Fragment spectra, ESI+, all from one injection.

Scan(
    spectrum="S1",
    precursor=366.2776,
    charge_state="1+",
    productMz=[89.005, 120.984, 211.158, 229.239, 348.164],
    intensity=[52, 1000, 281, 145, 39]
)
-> Ranked ion formulas (unconfirmed): C18H41NO4P+, score 0.13. It comes off at 13.5 min.

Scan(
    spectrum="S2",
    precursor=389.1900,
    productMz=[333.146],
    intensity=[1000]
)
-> Best ion formula, uncertain: C21H29N2O3S+. This scan alone may not settle the call. Some main peaks are unassigned, so the spectrum may be mixed. It comes off at 11.3 min.

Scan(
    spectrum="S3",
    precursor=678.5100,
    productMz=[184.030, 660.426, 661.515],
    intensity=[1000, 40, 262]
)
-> Ranked ion formulas (unconfirmed): C43H68NO5+, score 0.11. It comes off at 15.9 min.

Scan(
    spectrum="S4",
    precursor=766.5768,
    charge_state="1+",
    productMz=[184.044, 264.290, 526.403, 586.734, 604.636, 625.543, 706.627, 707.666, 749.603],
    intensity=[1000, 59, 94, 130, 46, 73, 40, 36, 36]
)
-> Best ion formula, uncertain: C44H81NO7P+. (p = 0.73). It comes off at 19.4 min.
Annotated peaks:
  m/z 526.403 C30H57NO4P+

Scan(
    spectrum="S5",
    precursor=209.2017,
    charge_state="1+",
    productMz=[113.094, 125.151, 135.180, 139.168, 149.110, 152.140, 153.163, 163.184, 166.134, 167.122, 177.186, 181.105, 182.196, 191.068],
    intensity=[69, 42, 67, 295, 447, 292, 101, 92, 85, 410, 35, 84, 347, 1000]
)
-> By mass alone: 153.163 C11H21+. It comes off at 14.9 min.

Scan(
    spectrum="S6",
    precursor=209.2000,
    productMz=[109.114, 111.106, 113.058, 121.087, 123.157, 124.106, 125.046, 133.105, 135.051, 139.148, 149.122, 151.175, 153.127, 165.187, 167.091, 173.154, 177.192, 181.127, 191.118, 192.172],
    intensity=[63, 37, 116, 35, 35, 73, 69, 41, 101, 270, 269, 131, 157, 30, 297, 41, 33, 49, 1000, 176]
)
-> Neutral losses: NH3 to 192.172. By mass alone: 139.148 C10H19+. It comes off at 10.8 min.

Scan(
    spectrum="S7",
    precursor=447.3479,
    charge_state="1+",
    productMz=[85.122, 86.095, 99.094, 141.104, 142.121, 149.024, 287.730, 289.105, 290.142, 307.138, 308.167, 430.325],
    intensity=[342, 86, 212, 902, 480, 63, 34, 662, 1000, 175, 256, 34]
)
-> Best ion formula, uncertain: C28H47O4+. This scan alone may not settle the call. Some main peaks are unassigned, so the spectrum may be mixed. It comes off at 33.6 min.

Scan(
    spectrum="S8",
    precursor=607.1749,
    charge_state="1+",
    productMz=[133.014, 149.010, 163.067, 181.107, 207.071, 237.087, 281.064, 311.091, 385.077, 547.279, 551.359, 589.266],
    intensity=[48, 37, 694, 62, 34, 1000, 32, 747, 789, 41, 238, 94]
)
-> Ranked ion formulas (unconfirmed): C31H31N2O9S+, score 0.21. It comes off at 16.5 min.

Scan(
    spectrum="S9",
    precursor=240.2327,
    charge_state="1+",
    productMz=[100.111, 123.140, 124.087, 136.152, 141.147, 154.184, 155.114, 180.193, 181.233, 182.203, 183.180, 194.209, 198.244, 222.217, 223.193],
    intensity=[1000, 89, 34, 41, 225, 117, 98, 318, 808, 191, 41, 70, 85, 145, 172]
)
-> Likely formula C15H29NO ([M+H]+, ion C15H30NO+). It comes off at 27.9 min.

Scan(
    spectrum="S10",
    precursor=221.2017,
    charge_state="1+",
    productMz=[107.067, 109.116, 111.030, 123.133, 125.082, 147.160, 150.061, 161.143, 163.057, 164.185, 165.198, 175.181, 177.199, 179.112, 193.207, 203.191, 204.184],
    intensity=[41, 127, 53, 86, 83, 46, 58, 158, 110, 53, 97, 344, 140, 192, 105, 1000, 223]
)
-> Neutral losses: H2O to 203.191, CO to 193.207. It comes off at 14.8 min.

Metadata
Sample origin: Homo sapiens
Mass spectrometer: LTQ Velos ETD
Material: cerebrospinal fluid
Method: LC-MS/MS lipidomics, positive mode
Clinical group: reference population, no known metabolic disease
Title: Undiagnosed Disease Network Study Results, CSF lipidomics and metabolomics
